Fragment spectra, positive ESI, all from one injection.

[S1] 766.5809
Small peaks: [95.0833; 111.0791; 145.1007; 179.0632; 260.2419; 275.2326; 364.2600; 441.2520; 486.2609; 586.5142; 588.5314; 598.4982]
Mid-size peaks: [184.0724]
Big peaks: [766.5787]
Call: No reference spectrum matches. No confident formula. Neutral losses: C6H12O6 to 586.5142. Small ions: 145.1007 C11H13+. Retention time: 10.8 min.

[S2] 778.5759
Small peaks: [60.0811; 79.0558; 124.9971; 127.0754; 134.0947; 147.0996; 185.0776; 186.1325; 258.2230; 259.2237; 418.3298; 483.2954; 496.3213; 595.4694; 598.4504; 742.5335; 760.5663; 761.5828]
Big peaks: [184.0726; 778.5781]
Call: Ion formula probably C45H81NO7P+. Retention time: 10.7 min.

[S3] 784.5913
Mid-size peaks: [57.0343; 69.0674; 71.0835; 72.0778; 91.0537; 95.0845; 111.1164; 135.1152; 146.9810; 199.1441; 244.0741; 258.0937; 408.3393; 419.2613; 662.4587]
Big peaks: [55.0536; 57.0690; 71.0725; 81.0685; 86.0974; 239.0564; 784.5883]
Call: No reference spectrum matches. No confident formula. Small ions: 111.1164 C8H15+, 91.0537 C7H7+, 57.0690 C4H9+, 57.0343 C3H5O+, 55.0536 C4H7+. Retention time: 10.7 min.

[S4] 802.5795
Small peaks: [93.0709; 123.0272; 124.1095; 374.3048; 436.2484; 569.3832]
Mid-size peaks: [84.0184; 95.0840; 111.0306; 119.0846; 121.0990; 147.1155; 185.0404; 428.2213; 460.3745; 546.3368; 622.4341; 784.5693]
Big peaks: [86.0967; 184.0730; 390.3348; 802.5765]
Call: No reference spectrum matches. No confident formula. Neutral losses: H2O to 784.5693. Small ions: 119.0846 C9H11+, 86.0967 C5H12N+. Retention time: 10.7 min.

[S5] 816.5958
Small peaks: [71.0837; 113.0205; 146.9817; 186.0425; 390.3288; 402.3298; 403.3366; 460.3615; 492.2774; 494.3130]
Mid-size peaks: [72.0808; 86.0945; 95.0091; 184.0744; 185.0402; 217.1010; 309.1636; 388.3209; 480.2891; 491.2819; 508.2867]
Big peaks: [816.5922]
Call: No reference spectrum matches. No confident formula. Small ions: 72.0808 C4H10N+. Retention time: 10.8 min.

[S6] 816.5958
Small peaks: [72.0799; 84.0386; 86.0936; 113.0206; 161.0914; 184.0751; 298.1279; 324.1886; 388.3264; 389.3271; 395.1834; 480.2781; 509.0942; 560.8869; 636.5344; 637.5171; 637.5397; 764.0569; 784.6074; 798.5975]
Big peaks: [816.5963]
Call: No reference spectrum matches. No confident formula. Neutral losses: C6H12O6 to 636.5344. Small ions: 161.0914 C6H13N2O3+, 72.0799 C4H10N+. Retention time: 10.8 min.

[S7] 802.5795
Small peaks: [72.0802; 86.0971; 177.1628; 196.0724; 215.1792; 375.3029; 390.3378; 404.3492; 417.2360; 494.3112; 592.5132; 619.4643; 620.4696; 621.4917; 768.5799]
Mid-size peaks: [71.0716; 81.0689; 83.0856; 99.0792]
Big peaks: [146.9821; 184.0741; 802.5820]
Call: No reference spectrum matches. No confident formula. Small ions: 86.0971 C5H12N+, 83.0856 C6H11+, 72.0802 C4H10N+. Retention time: 10.8 min.

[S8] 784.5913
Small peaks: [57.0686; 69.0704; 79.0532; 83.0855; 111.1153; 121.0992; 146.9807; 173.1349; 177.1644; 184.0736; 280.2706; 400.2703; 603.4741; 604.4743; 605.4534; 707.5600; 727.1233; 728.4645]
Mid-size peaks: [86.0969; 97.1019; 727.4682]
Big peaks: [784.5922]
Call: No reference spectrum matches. No confident formula. Small ions: 97.1019 C7H13+, 86.0969 C5H12N+, 83.0855 C6H11+, 69.0704 C5H9+. Retention time: 10.7 min.

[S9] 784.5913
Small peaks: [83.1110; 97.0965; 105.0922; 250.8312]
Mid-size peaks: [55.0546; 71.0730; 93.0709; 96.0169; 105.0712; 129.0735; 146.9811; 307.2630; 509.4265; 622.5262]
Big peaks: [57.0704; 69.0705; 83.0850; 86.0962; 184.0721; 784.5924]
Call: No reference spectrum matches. No confident formula. Small ions: 86.0962 C5H12N+, 83.0850 C6H11+, 69.0705 C5H9+, 57.0704 C4H9+, 55.0546 C4H7+. Retention time: 10.6 min.

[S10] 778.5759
Small peaks: [60.0800 [C3H10N+]; 71.0726; 82.0248; 82.0636; 91.0525; 93.0691 [C7H9+]; 98.9830; 112.0104; 124.9984; 131.0323; 146.9783; 150.0576; 158.1029; 185.0399; 185.0764; 276.2146; 381.1996; 496.3218; 616.5394]
Mid-size peaks: [86.0965 [C5H12N+]; 778.5786 [C45H81NO7P+ precursor]]
Big peaks: [184.0729]
Call: Likely formula C45H80NO7P ([M+H]+, ion C45H81NO7P+). Class: Glycerophospholipids. A better scan would help confirm this. Retention time: 10.7 min.

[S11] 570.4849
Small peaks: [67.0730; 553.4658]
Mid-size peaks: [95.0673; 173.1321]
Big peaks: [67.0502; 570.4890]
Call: Ion formula probably C35H65NNaO3+. Another ion of the same compound would help confirm this. Retention time: 10.7 min.

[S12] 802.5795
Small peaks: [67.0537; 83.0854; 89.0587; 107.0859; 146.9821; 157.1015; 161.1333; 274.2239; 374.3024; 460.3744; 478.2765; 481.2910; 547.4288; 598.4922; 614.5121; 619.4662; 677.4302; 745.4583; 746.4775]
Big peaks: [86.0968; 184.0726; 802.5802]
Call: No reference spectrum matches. No confident formula. Small ions: 157.1015 C12H13+, 107.0859 C8H11+, 86.0968 C5H12N+, 83.0854 C6H11+, 67.0537 C5H7+. Retention time: 10.7 min.

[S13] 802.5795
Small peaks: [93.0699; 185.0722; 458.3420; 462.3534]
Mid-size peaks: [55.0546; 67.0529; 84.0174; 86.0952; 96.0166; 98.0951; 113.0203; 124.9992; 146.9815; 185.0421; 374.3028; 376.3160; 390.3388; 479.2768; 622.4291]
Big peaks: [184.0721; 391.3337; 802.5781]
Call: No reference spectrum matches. No confident formula. Small ions: 93.0699 C7H9+, 55.0546 C4H7+. Retention time: 10.7 min.

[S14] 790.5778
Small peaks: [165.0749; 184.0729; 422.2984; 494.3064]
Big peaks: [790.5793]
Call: Ion formula probably C46H81NO7P+. A better scan would help confirm this. Retention time: 10.7 min.

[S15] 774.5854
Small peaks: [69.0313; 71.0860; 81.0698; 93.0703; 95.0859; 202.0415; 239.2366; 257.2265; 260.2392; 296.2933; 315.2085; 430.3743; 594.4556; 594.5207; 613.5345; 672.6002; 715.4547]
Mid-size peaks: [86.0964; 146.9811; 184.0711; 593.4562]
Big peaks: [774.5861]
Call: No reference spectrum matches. No confident formula. Small ions: 95.0859 C7H11+, 93.0703 C7H9+, 86.0964 C5H12N+, 81.0698 C6H9+, 71.0860 C5H11+. Retention time: 10.8 min.

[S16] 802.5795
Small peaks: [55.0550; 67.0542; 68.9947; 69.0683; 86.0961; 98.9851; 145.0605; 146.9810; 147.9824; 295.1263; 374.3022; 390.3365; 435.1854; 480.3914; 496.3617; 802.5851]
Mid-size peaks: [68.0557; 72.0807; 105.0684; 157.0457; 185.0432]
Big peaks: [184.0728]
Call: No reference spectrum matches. No confident formula. Small ions: 145.0605 C5H9N2O3+, 86.0961 C5H12N+, 72.0807 C4H10N+, 67.0542 C5H7+, 55.0550 C4H7+. Retention time: 10.8 min.

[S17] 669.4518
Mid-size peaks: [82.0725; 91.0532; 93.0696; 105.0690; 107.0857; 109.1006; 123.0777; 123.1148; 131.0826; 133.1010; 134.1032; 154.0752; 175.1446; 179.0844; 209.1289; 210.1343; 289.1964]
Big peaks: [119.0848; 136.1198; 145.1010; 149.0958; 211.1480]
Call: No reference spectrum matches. No confident formula. Small ions: 145.1010 C11H13+, 133.1010 C10H13+, 119.0848 C9H11+, 109.1006 C8H13+, 107.0857 C8H11+, 105.0690 C8H9+, 93.0696 C7H9+. Retention time: 10.8 min.

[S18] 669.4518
Mid-size peaks: [67.0537 [C5H7+]; 105.0688 [C8H9+]; 107.0842; 109.0629; 128.0614 [C10H8+•]; 132.0919; 133.1019 [C10H13+]; 134.1070; 143.0833; 145.0990; 157.1014 [C12H13+]; 170.1066; 209.1320 [C16H17+]; 224.1523]
Big peaks: [91.0536 [C7H7+]; 93.0684; 119.0850 [C9H11+]; 121.1008 [C9H13+]; 131.0863 [C10H11+]; 149.0961 [C10H13O+]; 159.1163 [C12H15+]; 183.1147]
Call: Ion formula probably C44H61O5+. Retention time: 10.8 min.
Structure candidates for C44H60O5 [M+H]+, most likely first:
  CC(C=CC=C(C)C=CC1=C(C)CC(OC(=O)CCC(=O)O)CC1(C)C)=CC=CC=C(C)C=CC=C(C)C=CC1C(C)=CC(O)CC1(C)C 6%
  CC(C=CC=C(C)C=CC1=C(C)CC(O)CC1(C)C)=CC=CC=C(C)C=CC=C(C)C=CC1=C(C)CC(OC(=O)CCC(=O)O)CC1(C)C (in silico) 5%
  something else 89%

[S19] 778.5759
Small peaks: [57.0686; 60.0813; 86.0961 [C5H12N+]; 104.1077 [C5H14NO+]; 109.0983; 111.1164; 124.9993; 131.0839; 170.0412; 185.0764; 192.1848; 334.2687; 496.3291; 497.3221; 552.3468]
Big peaks: [184.0730; 778.5779 [C45H81NO7P+ precursor]]
Call: Ion formula probably C45H81NO7P+. Retention time: 10.7 min.

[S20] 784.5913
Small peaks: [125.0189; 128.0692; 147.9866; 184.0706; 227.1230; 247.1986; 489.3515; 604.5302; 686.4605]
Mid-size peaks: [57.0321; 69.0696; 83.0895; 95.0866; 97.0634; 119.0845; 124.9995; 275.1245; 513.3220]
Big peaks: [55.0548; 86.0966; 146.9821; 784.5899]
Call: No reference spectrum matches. No confident formula. Neutral losses: C6H12O6 to 604.5302. Small ions: 119.0845 C9H11+, 86.0966 C5H12N+, 69.0696 C5H9+, 55.0548 C4H7+. Retention time: 10.6 min.

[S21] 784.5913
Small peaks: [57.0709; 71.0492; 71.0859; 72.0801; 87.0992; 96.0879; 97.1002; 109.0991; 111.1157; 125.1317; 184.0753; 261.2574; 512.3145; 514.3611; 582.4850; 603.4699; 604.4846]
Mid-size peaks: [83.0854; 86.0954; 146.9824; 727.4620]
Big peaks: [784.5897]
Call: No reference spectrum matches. No confident formula. Small ions: 125.1317 C9H17+, 97.1002 C7H13+, 83.0854 C6H11+, 72.0801 C4H10N+, 71.0859 C5H11+, 71.0492 C4H7O+. Retention time: 10.6 min.

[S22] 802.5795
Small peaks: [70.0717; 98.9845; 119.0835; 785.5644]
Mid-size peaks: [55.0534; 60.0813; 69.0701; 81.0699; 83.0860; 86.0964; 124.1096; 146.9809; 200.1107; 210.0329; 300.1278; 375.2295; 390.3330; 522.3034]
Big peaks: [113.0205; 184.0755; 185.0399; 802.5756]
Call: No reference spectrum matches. No confident formula. Small ions: 86.0964 C5H12N+, 83.0860 C6H11+, 81.0699 C6H9+, 69.0701 C5H9+, 60.0813 C3H10N+, 55.0534 C4H7+. Retention time: 10.7 min.

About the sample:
Organism: Tunicata
MS platform: 6545 Q-TOF LC/MS
Preparation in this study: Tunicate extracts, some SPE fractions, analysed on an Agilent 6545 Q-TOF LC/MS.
Material: tunicate
Method: Agilent 6545 Q-TOF LC/MS
Project: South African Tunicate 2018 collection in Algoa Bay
